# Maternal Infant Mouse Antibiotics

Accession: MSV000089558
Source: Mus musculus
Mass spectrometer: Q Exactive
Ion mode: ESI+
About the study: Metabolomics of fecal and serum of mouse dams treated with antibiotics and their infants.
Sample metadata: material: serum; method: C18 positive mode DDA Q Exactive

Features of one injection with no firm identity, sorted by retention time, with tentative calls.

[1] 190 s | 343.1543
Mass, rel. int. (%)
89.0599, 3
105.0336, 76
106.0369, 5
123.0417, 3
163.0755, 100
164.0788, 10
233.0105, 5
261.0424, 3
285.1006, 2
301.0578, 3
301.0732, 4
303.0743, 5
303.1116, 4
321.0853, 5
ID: Tentatively Di(propylene glycol) dibenzoate, CC(COCC(C)OC(=O)c1ccccc1)OC(=O)c1ccccc1 (C20H22O5, [M+H]+). Class: Benzene and substituted derivatives. A better scan would help confirm this. (p = 0.52).
Ranked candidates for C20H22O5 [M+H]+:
- Di(propylene glycol) dibenzoate, CC(COCC(C)OC(=O)c1ccccc1)OC(=O)c1ccccc1 (0.52)
- 2-(2-benzoyloxypropoxy)propyl benzoate, CC(COC(=O)c1ccccc1)OCC(C)OC(=O)c1ccccc1 (0.19)
- 3-(3-benzoyloxypropoxy)propyl benzoate, O=C(OCCCOCCCOC(=O)c1ccccc1)c1ccccc1 (0.08)
- 1-(1-benzoyloxypropoxy)propyl benzoate, CCC(OC(=O)c1ccccc1)OC(CC)OC(=O)c1ccccc1 (0.04)
- 2-(1-benzoyloxypropan-2-yloxy)propyl benzoate, CC(COC(=O)c1ccccc1)OC(C)COC(=O)c1ccccc1 (0.04)
- other (0.13)
Annotated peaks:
- m/z 163.0755 C10H11O2+
- m/z 105.0336 C7H5O+

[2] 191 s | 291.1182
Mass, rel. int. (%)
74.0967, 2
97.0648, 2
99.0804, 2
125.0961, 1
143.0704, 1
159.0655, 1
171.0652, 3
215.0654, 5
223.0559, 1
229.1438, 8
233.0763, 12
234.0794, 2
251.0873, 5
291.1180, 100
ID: Losses from the precursor: C5H8 to 223.0559. Low-mass fragments fit 171.0652 C8H11O4+, 159.0655 C7H11O4+, 143.0704 C7H11O3+, 99.0804 C6H11O+, 97.0648 C6H9O+, 74.0967 C4H12N+. No formula scored well. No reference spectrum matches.

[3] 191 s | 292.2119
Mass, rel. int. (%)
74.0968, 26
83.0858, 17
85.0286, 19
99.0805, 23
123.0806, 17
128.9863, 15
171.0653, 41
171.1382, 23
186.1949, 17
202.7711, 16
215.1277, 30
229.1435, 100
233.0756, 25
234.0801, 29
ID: Best ion formula, uncertain: C14H30NO5+. A better scan would help confirm this. (p = 0.89).
Annotated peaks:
- m/z 229.1435 C12H21O4+ (loss of C2H9NO)
- m/z 215.1277 C11H19O4+ (loss of C3H11NO)
- m/z 171.1382 C10H19O2+
- m/z 123.0806 C8H11O+
- m/z 99.0805 C6H11O+
- m/z 85.0286 C4H5O2+
- m/z 83.0858 C6H11+
- m/z 74.0968 C4H12N+

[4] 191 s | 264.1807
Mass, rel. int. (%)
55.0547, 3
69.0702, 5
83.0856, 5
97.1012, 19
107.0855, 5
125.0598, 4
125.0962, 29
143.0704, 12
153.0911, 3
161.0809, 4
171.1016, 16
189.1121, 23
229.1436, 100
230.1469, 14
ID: Tentatively 9-(3-hydroxypropoxy)-9-oxononanoic acid, O=C(O)CCCCCCCC(=O)OCCCO or a related isomer (C12H22O5, [M+NH4]+). (p = 0.52).
Ranked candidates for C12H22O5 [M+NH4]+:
- 9-(3-hydroxypropoxy)-9-oxononanoic acid, O=C(O)CCCCCCCC(=O)OCCCO (0.31)
- 9-(2-hydroxypropoxy)-9-oxononanoic acid, CC(O)COC(=O)CCCCCCCC(=O)O (0.19)
- other (0.50)
Annotated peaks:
- m/z 229.1436 C12H21O4+ (loss of H2O + NH3)
- m/z 189.1121 C9H17O4+ (loss of C3H9NO)
- m/z 171.1016 C9H15O3+ (loss of C3H11NO2)
- m/z 143.0704 C7H11O3+
- m/z 125.0962 C8H13O+
- m/z 125.0598 C7H9O2+
- m/z 107.0855 C8H11+
- m/z 97.1012 C7H13+
- m/z 83.0856 C6H11+
- m/z 69.0702 C5H9+

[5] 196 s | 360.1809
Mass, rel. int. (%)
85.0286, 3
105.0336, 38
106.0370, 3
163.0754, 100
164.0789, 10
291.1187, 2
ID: Tentatively Di(propylene glycol) dibenzoate, CC(COCC(C)OC(=O)c1ccccc1)OC(=O)c1ccccc1 (C20H22O5, [M+NH4]+). (p = 0.63).
Ranked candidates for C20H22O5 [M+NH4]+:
- Di(propylene glycol) dibenzoate, CC(COCC(C)OC(=O)c1ccccc1)OC(=O)c1ccccc1 (0.63)
- 2-(2-benzoyloxypropoxy)propyl benzoate, CC(COC(=O)c1ccccc1)OCC(C)OC(=O)c1ccccc1 (0.14)
- 2-(1-benzoyloxypropan-2-yloxy)propyl benzoate, CC(COC(=O)c1ccccc1)OC(C)COC(=O)c1ccccc1 (0.06)
- 3-(3-benzoyloxypropoxy)propyl benzoate, O=C(OCCCOCCCOC(=O)c1ccccc1)c1ccccc1 (0.04)
- other (0.13)
Annotated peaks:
- m/z 163.0754 C10H11O2+
- m/z 105.0336 C7H5O+

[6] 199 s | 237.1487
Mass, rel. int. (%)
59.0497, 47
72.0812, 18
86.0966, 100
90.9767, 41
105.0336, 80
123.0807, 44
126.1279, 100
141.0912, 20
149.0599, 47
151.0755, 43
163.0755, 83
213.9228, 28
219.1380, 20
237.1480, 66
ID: Losses from the precursor: H2O to 219.1380. Low-mass fragments fit 151.0755 C9H11O2+, 141.0912 C8H13O2+, 126.1279 C8H16N+, 123.0807 C8H11O+, 86.0966 C5H12N+, 72.0812 C4H10N+, 59.0497 C3H7O+. No formula scored well. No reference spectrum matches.

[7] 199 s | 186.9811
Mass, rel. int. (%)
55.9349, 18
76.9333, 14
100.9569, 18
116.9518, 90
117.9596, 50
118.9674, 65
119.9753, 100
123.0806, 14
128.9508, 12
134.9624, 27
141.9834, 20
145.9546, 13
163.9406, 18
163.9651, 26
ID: Reads as inorganic or metal-containing ion. (p = 0.80)

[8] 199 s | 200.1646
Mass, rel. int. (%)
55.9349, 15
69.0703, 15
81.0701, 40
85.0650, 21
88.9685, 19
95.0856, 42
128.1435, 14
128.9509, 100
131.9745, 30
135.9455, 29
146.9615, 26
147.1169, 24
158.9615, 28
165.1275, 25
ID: Composition C11H22NO2+; not identified further. Some main peaks are unassigned, so the spectrum may be mixed.

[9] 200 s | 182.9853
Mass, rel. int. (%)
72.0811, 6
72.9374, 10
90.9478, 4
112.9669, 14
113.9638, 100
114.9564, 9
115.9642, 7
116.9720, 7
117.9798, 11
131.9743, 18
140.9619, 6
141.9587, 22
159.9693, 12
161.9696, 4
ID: Reads as inorganic or metal-containing ion. (p = 0.80)

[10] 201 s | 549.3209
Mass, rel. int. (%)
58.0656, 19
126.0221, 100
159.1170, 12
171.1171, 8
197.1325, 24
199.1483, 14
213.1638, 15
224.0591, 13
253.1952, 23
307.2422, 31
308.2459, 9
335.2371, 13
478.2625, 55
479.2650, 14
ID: Ion C26H49N2O8S+, likely [M+NH4]+ of C26H45NO8S; structure open. Class: Steroids and steroid derivatives. (p = 0.71).
Ranked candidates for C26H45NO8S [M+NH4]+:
- CC(CC(O)C(=O)NCCS(=O)(=O)O)C1CCC2C3C(O)CC4CC(O)CCC4(C)C3CC(O)C12C (0.11)
- CC(CC(O)C(=O)NCCS(=O)(=O)O)C1CC(O)C2C3C(O)CC4CC(O)CCC4(C)C3CCC12C (0.03)
- other (0.86)
Annotated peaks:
- m/z 478.2625 C26H40NO5S+ (loss of H9NO3)
- m/z 253.1952 C19H25+
- m/z 224.0591 C7H14NO5S+
- m/z 213.1638 C16H21+
- m/z 199.1483 C15H19+
- m/z 197.1325 C15H17+
- m/z 171.1171 C13H15+
- m/z 159.1170 C12H15+
- m/z 126.0221 C2H8NO3S+
- m/z 58.0656 C3H8N+

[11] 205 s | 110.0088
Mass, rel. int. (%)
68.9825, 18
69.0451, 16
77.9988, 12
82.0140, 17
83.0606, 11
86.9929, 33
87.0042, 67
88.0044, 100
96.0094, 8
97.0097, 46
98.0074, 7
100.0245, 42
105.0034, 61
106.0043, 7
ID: Reads as magnesium adduct ion (MgC3H4NO2+). A better scan would help confirm this. (p = 0.94)

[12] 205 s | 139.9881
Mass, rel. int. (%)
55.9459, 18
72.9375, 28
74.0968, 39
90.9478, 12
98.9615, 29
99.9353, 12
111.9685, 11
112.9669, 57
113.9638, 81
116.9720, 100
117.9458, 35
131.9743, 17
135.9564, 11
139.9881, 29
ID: Reads as inorganic or metal-containing ion. (p = 0.80)

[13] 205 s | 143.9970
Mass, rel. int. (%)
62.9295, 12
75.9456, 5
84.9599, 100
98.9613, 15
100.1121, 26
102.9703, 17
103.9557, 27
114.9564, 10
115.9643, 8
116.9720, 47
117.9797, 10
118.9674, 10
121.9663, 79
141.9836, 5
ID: Reads as inorganic or metal-containing ion. (p = 0.80)

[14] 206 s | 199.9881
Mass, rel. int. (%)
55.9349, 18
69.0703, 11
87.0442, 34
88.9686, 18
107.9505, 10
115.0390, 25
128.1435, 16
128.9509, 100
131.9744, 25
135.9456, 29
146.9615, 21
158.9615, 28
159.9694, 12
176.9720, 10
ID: Reads as inorganic or metal-containing ion. (p = 0.80)

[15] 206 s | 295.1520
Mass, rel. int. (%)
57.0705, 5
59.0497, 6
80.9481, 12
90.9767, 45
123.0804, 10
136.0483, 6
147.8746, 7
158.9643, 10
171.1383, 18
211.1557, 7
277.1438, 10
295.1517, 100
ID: Best ion formula, uncertain: C14H24NaO5+. This ion alone may not settle the call.
